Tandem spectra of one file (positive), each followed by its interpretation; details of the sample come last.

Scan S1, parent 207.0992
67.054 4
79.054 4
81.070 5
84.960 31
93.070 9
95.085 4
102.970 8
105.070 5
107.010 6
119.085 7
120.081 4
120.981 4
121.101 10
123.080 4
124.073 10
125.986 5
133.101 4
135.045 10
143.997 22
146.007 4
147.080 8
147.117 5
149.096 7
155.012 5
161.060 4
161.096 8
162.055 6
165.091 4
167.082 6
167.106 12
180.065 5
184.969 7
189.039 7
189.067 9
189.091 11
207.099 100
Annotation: By mass alone: 167.082 C8H11N2O2+, 123.080 C8H11O+, 95.085 C7H11+, 93.070 C7H9+, 81.070 C6H9+, 79.054 C6H7+, 67.054 C5H7+. Retention time: 1.2 min.

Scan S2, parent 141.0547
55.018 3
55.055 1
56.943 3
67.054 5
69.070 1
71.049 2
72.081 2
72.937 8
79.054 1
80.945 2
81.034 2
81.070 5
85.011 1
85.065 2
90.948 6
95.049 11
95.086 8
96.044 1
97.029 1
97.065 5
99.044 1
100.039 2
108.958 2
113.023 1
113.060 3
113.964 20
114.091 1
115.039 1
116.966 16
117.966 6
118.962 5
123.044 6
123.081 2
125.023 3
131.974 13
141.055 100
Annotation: Tentative composition C7H9O3+. Retention time: 1.2 min.

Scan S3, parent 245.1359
81.070 3
86.096 5 C5H12N+
95.086 2
110.060 2
147.117 2
151.073 53
161.133 2
165.088 100 C6H9N6+ (C2H8O3 lost)
166.093 3
181.990 3
183.099 6 C6H11N6O+ (C2H6O2 lost)
195.099 62 C7H11N6O+ (CH6O2 lost)
196.102 2
203.997 3
205.006 8
213.110 5 C7H13N6O2+ (CH4O lost)
227.125 21 C8H15N6O2+ (H2O lost)
Annotation: Tentative composition C8H17N6O3+. Retention time: 1.2 min.
Structure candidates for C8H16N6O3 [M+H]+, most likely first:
  COCNc1nc(NCO)nc(NCOC)n1, p=0.30
  COCN(COC)c1nc(N)nc(NCO)n1, p=0.18
  none of these, p=0.52

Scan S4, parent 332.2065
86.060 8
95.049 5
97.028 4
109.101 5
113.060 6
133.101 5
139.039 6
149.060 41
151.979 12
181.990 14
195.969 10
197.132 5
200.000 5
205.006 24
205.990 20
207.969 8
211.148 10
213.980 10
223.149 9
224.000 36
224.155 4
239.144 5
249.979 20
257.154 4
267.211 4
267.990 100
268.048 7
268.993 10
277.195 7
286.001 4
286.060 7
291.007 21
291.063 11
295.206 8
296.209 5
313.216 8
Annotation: Tentative composition C16H30NO6+. This scan alone may not settle the call. Much of the strong signal is not assigned to this ion. Retention time: 1.2 min.

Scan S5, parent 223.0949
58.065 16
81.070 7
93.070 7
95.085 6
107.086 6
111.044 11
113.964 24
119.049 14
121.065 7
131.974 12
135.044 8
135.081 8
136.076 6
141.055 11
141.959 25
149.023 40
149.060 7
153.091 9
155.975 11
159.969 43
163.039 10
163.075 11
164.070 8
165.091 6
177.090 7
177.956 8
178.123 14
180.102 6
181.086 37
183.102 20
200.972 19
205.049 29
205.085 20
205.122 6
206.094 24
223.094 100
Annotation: Neutral losses: H2O to 205.085, CH2O2 to 177.090, C2H4O2 to 163.075. By mass alone: 165.091 C10H13O2+, 153.091 C9H13O2+, 141.055 C7H9O3+, 135.081 C9H11O+, 121.065 C8H9O+, 111.044 C6H7O2+, 107.086 C8H11+, 95.085 C7H11+, 93.070 C7H9+, 81.070 C6H9+, 58.065 C3H8N+. Retention time: 1.3 min.

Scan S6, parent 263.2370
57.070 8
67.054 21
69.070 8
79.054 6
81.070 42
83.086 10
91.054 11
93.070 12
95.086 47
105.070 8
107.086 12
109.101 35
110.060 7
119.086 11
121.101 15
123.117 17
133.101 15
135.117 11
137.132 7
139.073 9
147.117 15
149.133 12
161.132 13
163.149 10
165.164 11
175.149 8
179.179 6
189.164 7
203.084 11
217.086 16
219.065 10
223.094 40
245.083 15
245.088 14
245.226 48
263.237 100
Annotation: Neutral losses: H2O to 245.226. By mass alone: 165.164 C12H21+, 163.149 C12H19+, 161.132 C12H17+, 149.133 C11H17+, 147.117 C11H15+, 137.132 C10H17+, 135.117 C10H15+, 133.101 C10H13+, 123.117 C9H15+, 119.086 C9H11+, 109.101 C8H13+, 107.086 C8H11+, 105.070 C8H9+, 95.086 C7H11+, 93.070 C7H9+, 91.054 C7H7+, 83.086 C6H11+, 81.070 C6H9+, 79.054 C6H7+, 69.070 C5H9+, 67.054 C5H7+, 57.070 C4H9+. Retention time: 1.3 min.

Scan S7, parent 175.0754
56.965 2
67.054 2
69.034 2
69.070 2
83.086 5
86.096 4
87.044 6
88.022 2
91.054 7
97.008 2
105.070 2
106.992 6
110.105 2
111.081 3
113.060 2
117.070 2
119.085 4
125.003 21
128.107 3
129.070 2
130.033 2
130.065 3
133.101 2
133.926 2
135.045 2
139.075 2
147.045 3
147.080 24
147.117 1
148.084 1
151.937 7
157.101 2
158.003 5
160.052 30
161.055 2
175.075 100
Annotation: Neutral losses: CO to 147.080. By mass alone: 130.065 C9H8N+, 129.070 C10H9+, 128.107 C7H14NO+, 119.085 C9H11+, 117.070 C9H9+, 111.081 C7H11O+, 105.070 C8H9+, 91.054 C7H7+, 86.096 C5H12N+, 69.070 C5H9+, 69.034 C4H5O+, 67.054 C5H7+. Retention time: 1.3 min.

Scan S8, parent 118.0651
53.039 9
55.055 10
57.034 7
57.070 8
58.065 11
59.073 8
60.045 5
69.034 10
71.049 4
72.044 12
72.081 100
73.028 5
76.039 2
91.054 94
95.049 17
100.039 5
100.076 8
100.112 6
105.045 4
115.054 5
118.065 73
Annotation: Tentative composition C8H8N+. Retention time: 1.3 min.

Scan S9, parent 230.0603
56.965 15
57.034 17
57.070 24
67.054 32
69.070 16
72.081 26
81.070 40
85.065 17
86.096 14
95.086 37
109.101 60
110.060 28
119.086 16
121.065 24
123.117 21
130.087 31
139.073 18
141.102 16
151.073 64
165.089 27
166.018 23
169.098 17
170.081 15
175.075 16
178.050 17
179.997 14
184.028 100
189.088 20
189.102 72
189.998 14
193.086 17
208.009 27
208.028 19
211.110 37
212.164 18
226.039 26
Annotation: By mass alone: 170.081 C8H12NO3+, 130.087 C6H12NO2+, 110.060 C6H8NO+, 95.086 C7H11+, 85.065 C5H9O+, 81.070 C6H9+, 72.081 C4H10N+, 69.070 C5H9+, 67.054 C5H7+, 57.070 C4H9+, 57.034 C3H5O+. Retention time: 1.3 min.

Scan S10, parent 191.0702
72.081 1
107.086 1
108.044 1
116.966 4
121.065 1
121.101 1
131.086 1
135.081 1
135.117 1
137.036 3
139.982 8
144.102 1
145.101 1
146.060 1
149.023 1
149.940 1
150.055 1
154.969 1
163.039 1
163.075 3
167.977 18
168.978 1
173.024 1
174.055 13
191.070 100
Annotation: Tentative composition C11H11O3+. This scan alone may not settle the call. Retention time: 1.4 min.

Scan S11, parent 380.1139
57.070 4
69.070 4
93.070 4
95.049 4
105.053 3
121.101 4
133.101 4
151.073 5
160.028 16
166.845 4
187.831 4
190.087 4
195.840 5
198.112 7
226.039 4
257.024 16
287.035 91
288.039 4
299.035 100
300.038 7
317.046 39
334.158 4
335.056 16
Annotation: Neutral losses: C2H7N to 335.056. Formula candidates: C16H23NNaO6S+, score 0.12. Retention time: 1.4 min.

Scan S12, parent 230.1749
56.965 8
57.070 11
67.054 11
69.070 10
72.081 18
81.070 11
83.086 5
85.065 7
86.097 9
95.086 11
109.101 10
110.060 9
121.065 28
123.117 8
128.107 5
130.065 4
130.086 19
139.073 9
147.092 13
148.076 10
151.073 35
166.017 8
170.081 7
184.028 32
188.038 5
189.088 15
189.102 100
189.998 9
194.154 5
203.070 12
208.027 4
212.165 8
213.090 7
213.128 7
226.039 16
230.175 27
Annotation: Tentative composition C12H24NO3+. Much of the strong signal is not assigned to this ion. Retention time: 1.4 min.

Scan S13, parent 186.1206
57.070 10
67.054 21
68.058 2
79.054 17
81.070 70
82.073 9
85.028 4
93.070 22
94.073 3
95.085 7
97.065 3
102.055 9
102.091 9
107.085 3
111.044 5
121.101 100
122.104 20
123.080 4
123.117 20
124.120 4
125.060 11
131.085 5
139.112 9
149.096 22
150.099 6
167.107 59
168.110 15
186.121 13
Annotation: C10H17O3+; most likely C10H16O3 as [M+H]+. No structure assigned. The selected precursor is its M+1 isotope peak. Retention time: 1.4 min.

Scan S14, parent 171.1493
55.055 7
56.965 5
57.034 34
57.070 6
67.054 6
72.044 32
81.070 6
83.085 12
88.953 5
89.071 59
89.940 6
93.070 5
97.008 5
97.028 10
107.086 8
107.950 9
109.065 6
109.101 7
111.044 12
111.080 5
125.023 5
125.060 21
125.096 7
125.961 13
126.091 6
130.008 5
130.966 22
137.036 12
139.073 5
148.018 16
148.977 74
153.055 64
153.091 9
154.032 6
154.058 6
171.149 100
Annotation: The ion is C9H19N2O+. This scan alone may not settle the call. Retention time: 1.4 min.

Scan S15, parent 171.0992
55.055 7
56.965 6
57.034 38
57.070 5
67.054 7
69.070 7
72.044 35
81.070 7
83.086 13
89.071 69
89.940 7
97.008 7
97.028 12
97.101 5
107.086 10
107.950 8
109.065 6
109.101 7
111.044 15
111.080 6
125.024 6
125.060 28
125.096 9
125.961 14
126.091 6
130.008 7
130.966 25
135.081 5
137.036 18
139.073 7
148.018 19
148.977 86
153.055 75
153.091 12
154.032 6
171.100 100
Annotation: By mass alone: 126.091 C7H12NO+, 125.060 C7H9O2+, 111.044 C6H7O2+, 97.028 C5H5O2+, 57.070 C4H9+. Retention time: 1.5 min.

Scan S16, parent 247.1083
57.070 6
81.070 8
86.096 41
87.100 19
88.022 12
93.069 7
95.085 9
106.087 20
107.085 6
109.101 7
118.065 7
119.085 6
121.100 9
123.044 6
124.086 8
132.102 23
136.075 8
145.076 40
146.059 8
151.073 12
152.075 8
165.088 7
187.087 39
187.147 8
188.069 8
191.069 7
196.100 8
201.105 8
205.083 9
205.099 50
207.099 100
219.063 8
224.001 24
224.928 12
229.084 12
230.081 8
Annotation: Tentative composition C13H15N2O3+. This scan alone may not settle the call. Retention time: 1.5 min.

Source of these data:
Organism or sample type: Alternaria
Acquired on: Q Exactive
Time: 3 weeks
Method: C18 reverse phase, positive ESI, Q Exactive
Material: fungal culture extract
Extract: ethyl acetate
Study: Chemical and Genetic Fungal Diversity
